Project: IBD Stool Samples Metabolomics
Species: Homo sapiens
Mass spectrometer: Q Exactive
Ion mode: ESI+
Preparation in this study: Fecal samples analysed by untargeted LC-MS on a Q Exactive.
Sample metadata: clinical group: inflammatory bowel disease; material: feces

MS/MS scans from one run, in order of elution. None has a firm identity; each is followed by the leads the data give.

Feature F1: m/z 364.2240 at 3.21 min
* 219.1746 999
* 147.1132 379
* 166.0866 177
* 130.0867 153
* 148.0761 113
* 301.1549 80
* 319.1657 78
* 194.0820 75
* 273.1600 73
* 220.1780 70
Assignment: Tentative composition C19H30N3O4+. Another ion of the same compound would help confirm this.
Peak formulas, by exact mass: 130.0867 C6H12NO2+; 147.1132 C6H15N2O2+; 148.0761 C9H10NO+; 166.0866 C9H12NO2+; 194.0820 C10H12NO3+; 219.1746 C15H23O+; 273.1600 C16H21N2O2+ (loss of C3H9NO2); 301.1549 C17H21N2O3+ (loss of C2H9NO); 319.1657 C17H23N2O4+ (loss of C2H7N)

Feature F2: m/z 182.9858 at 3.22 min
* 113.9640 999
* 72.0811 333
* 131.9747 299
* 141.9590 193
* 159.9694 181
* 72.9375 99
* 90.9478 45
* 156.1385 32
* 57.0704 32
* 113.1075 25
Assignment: Probably not a sample metabolite as such: iron adduct ion, FeC5H7N2O2+.

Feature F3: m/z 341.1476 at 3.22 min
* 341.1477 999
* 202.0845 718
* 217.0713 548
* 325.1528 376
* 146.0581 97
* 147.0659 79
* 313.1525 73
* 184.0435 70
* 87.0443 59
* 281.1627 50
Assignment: Likely formula C17H22N2O4 ([M+Na]+, ion C17H22N2NaO4+). Another ion of the same compound would help confirm this.
Peak formulas, by exact mass: 87.0443 C4H7O2+; 146.0581 C7H9NNaO+; 147.0659 C6H11O4+; 202.0845 C10H13NNaO2+; 217.0713 C10H12NNaO3+•; 313.1525 C16H22N2NaO3+ (loss of CO); 341.1477 precursor
